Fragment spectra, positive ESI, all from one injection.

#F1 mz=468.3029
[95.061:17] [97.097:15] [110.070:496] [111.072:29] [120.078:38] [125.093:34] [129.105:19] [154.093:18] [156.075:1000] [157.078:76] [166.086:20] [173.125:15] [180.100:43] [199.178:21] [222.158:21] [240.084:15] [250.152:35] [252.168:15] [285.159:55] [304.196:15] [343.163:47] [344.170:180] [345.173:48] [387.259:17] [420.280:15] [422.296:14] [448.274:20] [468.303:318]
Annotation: Tentative composition C24H42N3O6+. Confidence 0.64. RT 4.9 min.

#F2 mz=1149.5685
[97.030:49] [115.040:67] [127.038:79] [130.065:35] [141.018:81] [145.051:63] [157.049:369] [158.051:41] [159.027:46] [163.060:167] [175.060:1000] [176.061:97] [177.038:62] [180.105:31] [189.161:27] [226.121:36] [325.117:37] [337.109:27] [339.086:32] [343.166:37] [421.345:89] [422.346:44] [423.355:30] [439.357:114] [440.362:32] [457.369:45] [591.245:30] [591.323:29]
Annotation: Tentatively CC(=O)OC1CC(C)(C)CC2C3=CCC4C5(C)CCC(OC6OC(C(=O)O)C(O)C(OC7OCC(O)C(O)C7OC7OC(CO)C(O)C(O)C7O)C6OC6OC(CO)C(O)C(O)C6O)C(C)(C)C5CCC4(C)C3(C)CC(O)C12CO or a related isomer (C55H88O25, [M+H]+). Confidence 0.51. RT 5.7 min.

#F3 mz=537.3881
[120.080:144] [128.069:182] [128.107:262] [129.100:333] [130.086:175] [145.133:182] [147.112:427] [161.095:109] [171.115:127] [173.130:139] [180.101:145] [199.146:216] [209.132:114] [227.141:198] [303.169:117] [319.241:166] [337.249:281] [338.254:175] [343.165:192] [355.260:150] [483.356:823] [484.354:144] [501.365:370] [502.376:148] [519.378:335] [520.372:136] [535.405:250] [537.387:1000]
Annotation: Mass differences fit H2O to 519.378, 2 H2O to 501.365, 3 H2O to 483.356. Likely Lys-CA, CC(CCC(=O)NC(CCCCN)C(=O)O)C1CCC2C3C(O)CC4CC(O)CCC4(C)C3CC(O)C12C or a close isomer (C30H52N2O6, [M+H]+). Class: Steroids and steroid derivatives. Confidence 0.84. RT 5.7 min.
Structure candidates for C30H52N2O6 [M+H]+, most likely first: Lys-CA, CC(CCC(=O)NC(CCCCN)C(=O)O)C1CCC2C3C(O)CC4CC(O)CCC4(C)C3CC(O)C12C 0.27 | CC(CCC(=O)NC(CCCCN)C(=O)O)C1C(O)CC2C3C(O)CC4CC(O)CCC4(C)C3CCC21C (in silico) 0.12 | other 0.61

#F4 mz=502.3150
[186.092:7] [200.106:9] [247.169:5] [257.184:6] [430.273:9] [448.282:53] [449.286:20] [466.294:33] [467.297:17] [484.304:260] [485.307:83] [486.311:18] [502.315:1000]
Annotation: Mass differences fit H2O to 484.304, 2 H2O to 466.294, 3 H2O to 448.282. Tentative composition C29H44NO6+. Confidence 0.70. RT 5.6 min.

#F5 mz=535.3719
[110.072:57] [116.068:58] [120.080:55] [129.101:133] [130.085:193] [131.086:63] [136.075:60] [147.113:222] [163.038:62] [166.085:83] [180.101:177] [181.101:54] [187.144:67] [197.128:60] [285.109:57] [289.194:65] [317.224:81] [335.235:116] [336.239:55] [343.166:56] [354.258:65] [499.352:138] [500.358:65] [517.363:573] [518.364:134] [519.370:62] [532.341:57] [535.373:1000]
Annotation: Mass differences fit H2O to 517.363, 2 H2O to 499.352. Tentative composition C30H51N2O6+. Class: Steroids and steroid derivatives. Confidence 0.80. RT 5.2 min.

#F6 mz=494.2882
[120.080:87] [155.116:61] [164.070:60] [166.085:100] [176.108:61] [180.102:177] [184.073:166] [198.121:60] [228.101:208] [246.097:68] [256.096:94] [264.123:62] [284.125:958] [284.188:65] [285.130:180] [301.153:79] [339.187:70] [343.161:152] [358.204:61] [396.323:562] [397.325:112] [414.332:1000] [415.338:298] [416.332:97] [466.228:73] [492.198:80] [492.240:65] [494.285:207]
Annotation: Mass differences fit SO3 to 414.332. Tentative composition C27H44NO5S+. A better scan would help confirm this. Confidence 0.81. RT 5.6 min.

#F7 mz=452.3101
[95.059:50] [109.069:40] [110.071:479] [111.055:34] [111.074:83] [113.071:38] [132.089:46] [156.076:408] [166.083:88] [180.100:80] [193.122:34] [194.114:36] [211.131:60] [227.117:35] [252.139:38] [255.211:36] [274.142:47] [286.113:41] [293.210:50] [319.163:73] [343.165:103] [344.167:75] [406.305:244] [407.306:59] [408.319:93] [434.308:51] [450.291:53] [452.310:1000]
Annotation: Mass differences fit CO2 to 408.319, CH2O2 to 406.305. Tentative composition C24H42N3O5+. A better scan would help confirm this. Confidence 0.74. RT 5.7 min.

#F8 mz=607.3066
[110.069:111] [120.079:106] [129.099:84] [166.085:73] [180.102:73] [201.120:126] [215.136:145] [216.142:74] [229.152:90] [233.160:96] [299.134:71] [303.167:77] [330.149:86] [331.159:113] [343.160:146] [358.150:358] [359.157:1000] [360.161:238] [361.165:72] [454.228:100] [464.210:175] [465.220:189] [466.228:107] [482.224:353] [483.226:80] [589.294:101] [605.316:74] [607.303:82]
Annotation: Mass differences fit H2O to 589.294. Tentative composition C33H43N4O7+. A better scan would help confirm this. Confidence 0.56. RT 5.0 min.

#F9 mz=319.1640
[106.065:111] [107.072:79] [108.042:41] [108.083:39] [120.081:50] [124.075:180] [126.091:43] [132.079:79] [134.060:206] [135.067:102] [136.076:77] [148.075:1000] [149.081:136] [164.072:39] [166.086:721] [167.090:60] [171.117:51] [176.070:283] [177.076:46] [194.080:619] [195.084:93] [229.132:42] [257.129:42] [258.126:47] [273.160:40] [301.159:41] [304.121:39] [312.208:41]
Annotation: C17H23N2O4+; most likely C17H22N2O4 as [M+H]+. No structure assigned. Confidence 0.86. RT 5.0 min.

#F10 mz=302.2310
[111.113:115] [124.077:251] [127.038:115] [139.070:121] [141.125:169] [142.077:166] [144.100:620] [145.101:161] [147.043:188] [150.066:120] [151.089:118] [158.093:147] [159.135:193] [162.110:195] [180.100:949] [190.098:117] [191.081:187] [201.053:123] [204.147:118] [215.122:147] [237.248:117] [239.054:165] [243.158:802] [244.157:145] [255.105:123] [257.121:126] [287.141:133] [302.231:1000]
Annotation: Mass differences fit C3H9N to 243.158. Tentative composition C16H32NO4+. A better scan would help confirm this. RT 5.6 min.

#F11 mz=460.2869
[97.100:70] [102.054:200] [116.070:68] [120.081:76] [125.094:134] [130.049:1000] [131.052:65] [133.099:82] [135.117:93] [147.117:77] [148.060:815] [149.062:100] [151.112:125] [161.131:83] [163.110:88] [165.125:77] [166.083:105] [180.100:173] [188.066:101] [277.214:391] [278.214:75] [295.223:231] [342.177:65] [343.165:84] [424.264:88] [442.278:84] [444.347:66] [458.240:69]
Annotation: Tentative composition C23H42NO8+. A better scan would help confirm this. Confidence 0.58. RT 5.6 min.

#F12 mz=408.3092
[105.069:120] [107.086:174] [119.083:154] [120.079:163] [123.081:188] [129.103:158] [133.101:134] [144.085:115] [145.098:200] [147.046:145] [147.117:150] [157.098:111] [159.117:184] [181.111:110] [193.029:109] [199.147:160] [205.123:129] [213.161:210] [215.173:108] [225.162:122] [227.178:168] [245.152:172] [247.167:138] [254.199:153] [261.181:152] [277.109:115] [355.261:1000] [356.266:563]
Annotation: Tentative composition C24H42NO4+. Class: Steroids and steroid derivatives. Confidence 0.58. RT 5.2 min.
Structure candidates, most likely first: CC(CCC(=O)O)C1CCC2C3C(O)CC4CC(N)CCC4(C)C3CC(O)C12C as [M+H]+ 0.34 | 7alpha-hydroxy-3-oxo-5beta-cholan-24-oate, CC(CCC(=O)O)C1CCC2C3C(O)CC4CC(=O)CCC4(C)C3CCC12C as [M+NH4]+ 0.04 | other 0.62

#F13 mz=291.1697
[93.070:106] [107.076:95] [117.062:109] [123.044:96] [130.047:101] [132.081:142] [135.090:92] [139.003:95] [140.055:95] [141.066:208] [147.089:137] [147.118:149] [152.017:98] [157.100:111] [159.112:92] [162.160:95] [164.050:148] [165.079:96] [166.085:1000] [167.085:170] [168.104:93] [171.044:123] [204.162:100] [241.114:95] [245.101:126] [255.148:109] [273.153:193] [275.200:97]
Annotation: Mass differences fit 2 H2O to 255.148. C16H23N2O3+; most likely C16H22N2O3 as [M+H]+. No structure assigned. A better scan would help confirm this. Confidence 0.73. RT 5.2 min.

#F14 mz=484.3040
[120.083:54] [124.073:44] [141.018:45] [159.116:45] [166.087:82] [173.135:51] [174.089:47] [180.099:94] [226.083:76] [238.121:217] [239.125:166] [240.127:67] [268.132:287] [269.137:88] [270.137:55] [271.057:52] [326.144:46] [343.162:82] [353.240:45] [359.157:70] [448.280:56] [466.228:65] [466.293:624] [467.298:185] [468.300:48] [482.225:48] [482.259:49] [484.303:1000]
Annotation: Mass differences fit H2O to 466.293. Tentative composition C29H42NO5+. A better scan would help confirm this. Confidence 0.67. RT 5.8 min.

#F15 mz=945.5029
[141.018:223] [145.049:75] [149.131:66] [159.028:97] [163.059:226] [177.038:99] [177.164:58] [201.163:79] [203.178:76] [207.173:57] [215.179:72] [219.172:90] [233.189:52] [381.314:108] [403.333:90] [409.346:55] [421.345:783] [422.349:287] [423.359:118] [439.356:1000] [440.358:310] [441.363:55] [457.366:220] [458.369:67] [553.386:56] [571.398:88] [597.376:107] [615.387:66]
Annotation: Tentatively CC1(C)CC2C3=CCC4C5(C)CCC(OC6OC(C(=O)O)C(O)C(O)C6OC6OC(CO)C(O)C(O)C6O)C(C)(CO)C5CCC4(C)C3(C)CCC2(C)C(O)C1OC1OCC(O)C(O)C1O or a related isomer (C47H76O19, [M+H]+). Confidence 0.52. RT 5.4 min.
Structure candidates for C47H76O19 [M+H]+, most likely first: Kudzusaponin SA2, CC1(C)CC2C3=CCC4C5(C)CCC(OC6OC(C(=O)O)C(O)C(O)C6OC6OC(CO)C(O)C(O)C6O)C(C)(CO)C5CCC4(C)C3(C)CCC2(C)C(OC2OCC(O)C(O)C2O)C1O 0.20 | CC1(C)CC2C3=CCC4C5(C)CCC(OC6OC(C(=O)O)C(O)C(O)C6OC6OC(CO)C(O)C(O)C6O)C(C)(CO)C5CCC4(C)C3(C)CCC2(C)C(O)C1OC1OCC(O)C(O)C1O 0.03 | other 0.77

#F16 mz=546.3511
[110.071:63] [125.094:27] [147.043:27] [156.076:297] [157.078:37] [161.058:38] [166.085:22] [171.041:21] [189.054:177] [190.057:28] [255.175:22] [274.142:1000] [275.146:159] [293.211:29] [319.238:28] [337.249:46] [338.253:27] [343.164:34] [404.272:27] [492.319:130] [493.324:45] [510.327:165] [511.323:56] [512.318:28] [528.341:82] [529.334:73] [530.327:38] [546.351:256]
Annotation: Mass differences fit 2 H2O to 510.327, 3 H2O to 492.319. Tentatively His-CA, CC(CCC(=O)NC(Cc1cnc[nH]1)C(=O)O)C1CCC2C3C(O)CC4CC(O)CCC4(C)C3CC(O)C12C or a related isomer (C30H47N3O6, [M+H]+). A better scan would help confirm this. Confidence 0.70. RT 5.6 min.
Structure candidates for C30H47N3O6 [M+H]+, most likely first: CC(CCC(=O)O)C1CCC2C3C(O)CC4CC(NC(Cc5cnc[nH]5)C(=O)O)CCC4(C)C3CC(O)C12C 0.20 | His-CA, CC(CCC(=O)NC(Cc1cnc[nH]1)C(=O)O)C1CCC2C3C(O)CC4CC(O)CCC4(C)C3CC(O)C12C 0.17 | CC(CCC(=O)c1ncc(CC(N)C(=O)O)[nH]1)C1CCC2C3C(O)CC4CC(O)CCC4(C)C3CC(O)C12C 0.04 | other 0.59

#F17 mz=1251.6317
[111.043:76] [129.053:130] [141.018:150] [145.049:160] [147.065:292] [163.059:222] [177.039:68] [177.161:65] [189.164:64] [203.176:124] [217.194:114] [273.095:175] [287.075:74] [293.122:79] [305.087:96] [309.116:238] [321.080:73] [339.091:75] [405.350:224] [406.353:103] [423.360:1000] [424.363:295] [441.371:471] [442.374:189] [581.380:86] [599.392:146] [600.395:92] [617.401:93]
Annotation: Tentatively CC1OC(OC2C(OC3C(OC4C(O)C(C(=O)O)OC(OC5CCC6(C)C(CCC7(C)C6CC=C6C8CC(C)(C)CCC8(CO)C(O)CC67C)C5(C)C)C4OC4OC(CO)C(O)C(O)C4O)OC(CO)C(O)C3O)OC(C)C(O)C2O)C(O)C(O)C1O or a related isomer (C60H98O27, [M+H]+). Confidence 0.52. RT 5.6 min.

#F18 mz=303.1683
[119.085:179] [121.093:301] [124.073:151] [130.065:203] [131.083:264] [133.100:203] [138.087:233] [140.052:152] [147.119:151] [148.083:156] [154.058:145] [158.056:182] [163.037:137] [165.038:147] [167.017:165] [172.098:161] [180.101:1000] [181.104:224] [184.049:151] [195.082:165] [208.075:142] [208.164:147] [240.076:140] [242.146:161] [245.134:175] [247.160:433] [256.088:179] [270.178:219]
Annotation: Tentative composition C17H23N2O3+. A better scan would help confirm this. Some main peaks are unassigned, so the spectrum may be mixed. RT 5.4 min.

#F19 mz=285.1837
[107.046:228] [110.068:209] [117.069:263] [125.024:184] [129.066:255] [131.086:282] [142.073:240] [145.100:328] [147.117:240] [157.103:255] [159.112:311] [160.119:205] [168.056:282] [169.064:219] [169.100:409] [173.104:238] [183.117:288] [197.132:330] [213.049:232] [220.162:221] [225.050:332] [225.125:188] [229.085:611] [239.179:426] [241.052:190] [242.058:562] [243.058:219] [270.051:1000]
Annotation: Mass differences fit CH2O2 to 239.179. Ion formula C19H25O2+; adduct and structure open. A better scan would help confirm this. Some main peaks are unassigned, so the spectrum may be mixed. RT 5.2 min.

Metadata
The study covers: Homo sapiens, Rattus norvegicus
Acquired on: maXis
Preparation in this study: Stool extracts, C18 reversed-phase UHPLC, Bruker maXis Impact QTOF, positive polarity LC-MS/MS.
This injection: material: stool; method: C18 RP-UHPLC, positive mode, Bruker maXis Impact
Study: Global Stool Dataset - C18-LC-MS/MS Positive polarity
